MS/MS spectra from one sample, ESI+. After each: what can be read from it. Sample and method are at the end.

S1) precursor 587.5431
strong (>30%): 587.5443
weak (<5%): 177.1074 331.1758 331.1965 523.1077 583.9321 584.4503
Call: Composition C36H72N2NaO2+; not identified further. This ion alone may not settle the call. Eluted at 3.5 min.

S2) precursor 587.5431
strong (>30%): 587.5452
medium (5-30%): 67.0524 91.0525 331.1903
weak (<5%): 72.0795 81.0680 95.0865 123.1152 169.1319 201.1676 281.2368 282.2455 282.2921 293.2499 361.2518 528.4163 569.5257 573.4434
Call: Tentative composition C36H72N2NaO2+. This ion alone may not settle the call. (p = 0.58). Eluted at 3.5 min.
Assigned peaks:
- 72.0795 C4H10N+
- 95.0865 C7H11+
- 587.5452 C36H72N2NaO2+ precursor

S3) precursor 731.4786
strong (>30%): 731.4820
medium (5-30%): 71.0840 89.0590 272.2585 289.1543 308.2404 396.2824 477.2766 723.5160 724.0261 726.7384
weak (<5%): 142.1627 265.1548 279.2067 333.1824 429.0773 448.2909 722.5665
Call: By mass alone: 89.0590 C4H9O2+, 71.0840 C5H11+. No confident formula. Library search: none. Eluted at 3.5 min.

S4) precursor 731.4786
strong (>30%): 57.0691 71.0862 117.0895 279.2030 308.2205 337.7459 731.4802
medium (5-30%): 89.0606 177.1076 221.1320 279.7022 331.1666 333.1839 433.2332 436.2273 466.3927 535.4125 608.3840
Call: By mass alone: 89.0606 C4H9O2+, 71.0862 C5H11+, 57.0691 C4H9+. No confident formula. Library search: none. Eluted at 3.5 min.

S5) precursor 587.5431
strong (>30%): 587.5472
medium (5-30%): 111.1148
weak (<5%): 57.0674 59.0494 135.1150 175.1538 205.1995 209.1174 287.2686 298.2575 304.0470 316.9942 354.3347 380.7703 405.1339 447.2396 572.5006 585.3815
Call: Tentative composition C36H72N2NaO2+. This ion alone may not settle the call. Eluted at 3.5 min.

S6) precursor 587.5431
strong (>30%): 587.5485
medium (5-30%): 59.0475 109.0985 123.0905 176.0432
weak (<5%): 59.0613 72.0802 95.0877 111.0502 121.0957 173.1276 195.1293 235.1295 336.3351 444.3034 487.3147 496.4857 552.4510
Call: Tentative composition C36H72N2NaO2+. This ion alone may not settle the call. Eluted at 3.5 min.

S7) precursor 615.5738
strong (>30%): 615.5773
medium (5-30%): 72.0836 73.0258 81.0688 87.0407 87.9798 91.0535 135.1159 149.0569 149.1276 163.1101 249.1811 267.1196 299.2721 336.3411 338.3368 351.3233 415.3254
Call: No confident formula. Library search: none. Eluted at 3.5 min.

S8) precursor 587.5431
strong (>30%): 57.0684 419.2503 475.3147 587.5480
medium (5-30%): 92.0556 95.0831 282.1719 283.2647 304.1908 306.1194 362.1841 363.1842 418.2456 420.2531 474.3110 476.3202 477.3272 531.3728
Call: By mass alone: 57.0684 C4H9+. No confident formula. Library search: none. Eluted at 3.6 min.

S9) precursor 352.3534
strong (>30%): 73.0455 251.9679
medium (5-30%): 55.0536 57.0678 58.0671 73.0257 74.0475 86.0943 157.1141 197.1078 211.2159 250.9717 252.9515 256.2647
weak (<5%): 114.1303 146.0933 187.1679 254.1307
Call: Composition C23H46NO+; not identified further. This scan alone may not settle the call. Some main peaks are unassigned, so the spectrum may be mixed. Eluted at 3.6 min.

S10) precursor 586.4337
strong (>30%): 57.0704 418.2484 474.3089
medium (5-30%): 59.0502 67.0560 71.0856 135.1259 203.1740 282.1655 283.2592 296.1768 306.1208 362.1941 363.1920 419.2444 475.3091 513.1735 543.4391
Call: Likely formula C36H60NO3P ([M+H]+, ion C36H61NO3P+). Likely class: Benzene and substituted derivatives. This scan alone may not settle the call. (p = 0.77). Eluted at 3.6 min.
Ranked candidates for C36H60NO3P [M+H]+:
- CCCCN(CCCC)P(=O)(Oc1ccc(C(C)(C)C)cc1C(C)(C)C)Oc1ccc(C(C)(C)C)cc1C(C)(C)C (in silico): 0.09
- CC(C)(C)c1cc(C(C)(C)C)c(OP(N)(=O)Oc2c(C(C)(C)C)cc(C(C)(C)C)cc2C(C)(C)C)c(C(C)(C)C)c1 (in silico): 0.03
- something else: 0.88
Assigned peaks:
- 57.0704 C4H9+
- 71.0856 C5H11+
- 418.2484 C24H37NO3P+
- 474.3089 C28H45NO3P+

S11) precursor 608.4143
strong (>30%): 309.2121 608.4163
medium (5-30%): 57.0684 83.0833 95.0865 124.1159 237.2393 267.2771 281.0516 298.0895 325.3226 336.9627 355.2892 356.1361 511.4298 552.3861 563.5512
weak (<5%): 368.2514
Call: Tentative composition C36H60NNaO3P+. This ion alone may not settle the call. Eluted at 3.6 min.

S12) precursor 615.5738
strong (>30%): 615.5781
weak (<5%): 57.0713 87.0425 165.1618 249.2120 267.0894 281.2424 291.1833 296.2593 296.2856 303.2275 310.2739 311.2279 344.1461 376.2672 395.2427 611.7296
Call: By mass alone: 87.0425 C4H7O2+, 57.0713 C4H9+. No confident formula. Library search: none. Eluted at 3.7 min.

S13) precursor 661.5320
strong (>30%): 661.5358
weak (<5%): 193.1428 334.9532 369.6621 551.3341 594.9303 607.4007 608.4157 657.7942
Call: Tentative composition C39H74NaO6+. This scan alone may not settle the call. Eluted at 3.7 min.

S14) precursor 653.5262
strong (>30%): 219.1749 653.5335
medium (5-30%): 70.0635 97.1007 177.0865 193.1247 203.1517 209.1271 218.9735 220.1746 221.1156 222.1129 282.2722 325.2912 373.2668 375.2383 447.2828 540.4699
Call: By mass alone: 97.1007 C7H13+, 70.0635 C4H8N+. No confident formula. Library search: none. Eluted at 3.7 min.

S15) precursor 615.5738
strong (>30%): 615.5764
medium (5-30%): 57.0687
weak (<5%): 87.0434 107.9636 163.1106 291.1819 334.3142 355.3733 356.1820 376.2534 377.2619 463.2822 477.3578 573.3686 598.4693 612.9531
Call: By mass alone: 87.0434 C4H7O2+, 57.0687 C4H9+. No confident formula. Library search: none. Eluted at 3.8 min.

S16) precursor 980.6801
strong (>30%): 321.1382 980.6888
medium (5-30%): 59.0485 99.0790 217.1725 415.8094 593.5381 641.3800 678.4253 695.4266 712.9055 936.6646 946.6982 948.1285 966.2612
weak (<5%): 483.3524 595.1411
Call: Precursor loses H2S to 946.6982. By mass alone: 59.0485 C3H7O+. No confident formula. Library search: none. Eluted at 3.8 min.

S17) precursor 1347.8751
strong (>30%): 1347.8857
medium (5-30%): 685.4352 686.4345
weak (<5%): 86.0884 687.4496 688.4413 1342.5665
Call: Composition C84H126NaO8P2+; not identified further. This ion alone may not settle the call. Eluted at 3.8 min.

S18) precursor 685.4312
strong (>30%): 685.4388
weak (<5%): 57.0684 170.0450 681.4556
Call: [M+Na]+ of C42H63O4P, probably Tris(2,4-di-tert-butylphenyl)phosphate, CC(C)(C)c1ccc(OP(=O)(Oc2ccc(C(C)(C)C)cc2C(C)(C)C)Oc2ccc(C(C)(C)C)cc2C(C)(C)C)c(C(C)(C)C)c1. This ion alone may not settle the call. (p = 0.82). Eluted at 3.8 min.
Assigned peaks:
- 57.0684 C4H9+
- 685.4388 C42H63NaO4P+ precursor

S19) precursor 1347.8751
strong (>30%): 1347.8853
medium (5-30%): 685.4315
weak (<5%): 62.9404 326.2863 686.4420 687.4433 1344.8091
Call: Composition C84H126NaO8P2+; not identified further. This ion alone may not settle the call. Eluted at 3.8 min.

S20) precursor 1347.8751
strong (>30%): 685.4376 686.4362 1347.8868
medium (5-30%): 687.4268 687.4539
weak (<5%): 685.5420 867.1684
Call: Composition C84H126NaO8P2+; not identified further. This ion alone may not settle the call. Some main peaks are unassigned, so the spectrum may be mixed. Eluted at 3.8 min.

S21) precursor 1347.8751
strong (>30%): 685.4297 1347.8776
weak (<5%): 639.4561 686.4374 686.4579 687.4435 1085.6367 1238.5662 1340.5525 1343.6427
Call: Composition C84H126NaO8P2+; not identified further. This ion alone may not settle the call. Eluted at 3.8 min.

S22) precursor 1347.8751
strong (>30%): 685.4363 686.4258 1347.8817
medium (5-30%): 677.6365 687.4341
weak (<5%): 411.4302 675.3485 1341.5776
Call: Composition C84H126NaO8P2+; not identified further. This ion alone may not settle the call. Some main peaks are unassigned, so the spectrum may be mixed. Eluted at 3.8 min.

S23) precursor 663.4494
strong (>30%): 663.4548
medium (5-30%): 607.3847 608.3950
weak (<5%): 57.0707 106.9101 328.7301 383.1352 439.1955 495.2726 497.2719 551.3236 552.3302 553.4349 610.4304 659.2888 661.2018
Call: Tentatively Tris(2,4-di-tert-butylphenyl)phosphate, CC(C)(C)c1ccc(OP(=O)(Oc2ccc(C(C)(C)C)cc2C(C)(C)C)Oc2ccc(C(C)(C)C)cc2C(C)(C)C)c(C(C)(C)C)c1 or a related isomer (C42H63O4P, [M+H]+). (p = 0.62). Eluted at 3.9 min.
Ranked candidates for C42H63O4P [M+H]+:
- Tris(2,4-di-tert-butylphenyl)phosphate, CC(C)(C)c1ccc(OP(=O)(Oc2ccc(C(C)(C)C)cc2C(C)(C)C)Oc2ccc(C(C)(C)C)cc2C(C)(C)C)c(C(C)(C)C)c1: 0.35
- tris(3,5-ditert-butylphenyl) phosphate, CC(C)(C)c1cc(OP(=O)(Oc2cc(C(C)(C)C)cc(C(C)(C)C)c2)Oc2cc(C(C)(C)C)cc(C(C)(C)C)c2)cc(C(C)(C)C)c1: 0.09
- tris(3,4-ditert-butylphenyl) phosphate, CC(C)(C)c1ccc(OP(=O)(Oc2ccc(C(C)(C)C)c(C(C)(C)C)c2)Oc2ccc(C(C)(C)C)c(C(C)(C)C)c2)cc1C(C)(C)C: 0.05
- tris(2,5-ditert-butylphenyl) phosphate, CC(C)(C)c1ccc(C(C)(C)C)c(OP(=O)(Oc2cc(C(C)(C)C)ccc2C(C)(C)C)Oc2cc(C(C)(C)C)ccc2C(C)(C)C)c1: 0.05
- tris(2,3-ditert-butylphenyl) phosphate, CC(C)(C)c1cccc(OP(=O)(Oc2cccc(C(C)(C)C)c2C(C)(C)C)Oc2cccc(C(C)(C)C)c2C(C)(C)C)c1C(C)(C)C: 0.05
- something else: 0.41
Assigned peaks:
- 57.0707 C4H9+
- 551.3236 C34H48O4P+
- 607.3847 C38H56O4P+
- 663.4548 C42H64O4P+ precursor

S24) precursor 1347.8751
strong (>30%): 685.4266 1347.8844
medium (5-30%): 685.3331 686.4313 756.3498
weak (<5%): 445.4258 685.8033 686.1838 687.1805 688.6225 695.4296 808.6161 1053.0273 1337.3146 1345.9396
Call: Composition C84H126NaO8P2+; not identified further. This ion alone may not settle the call. Eluted at 3.9 min.

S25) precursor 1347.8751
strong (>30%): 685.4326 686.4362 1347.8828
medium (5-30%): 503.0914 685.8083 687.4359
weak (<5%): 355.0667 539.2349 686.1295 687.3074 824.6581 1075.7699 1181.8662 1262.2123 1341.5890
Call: Composition C84H126NaO8P2+; not identified further. This ion alone may not settle the call. Some main peaks are unassigned, so the spectrum may be mixed. Eluted at 3.9 min.

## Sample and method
Organism or sample type: Antarctic bacteria
Acquired on: Agilent QTOF
Treatment: sodium nitroprusside (SNP)
Data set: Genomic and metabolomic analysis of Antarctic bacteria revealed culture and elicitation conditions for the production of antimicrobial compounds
Tags: Metabolome, Antarctic, Bacteria
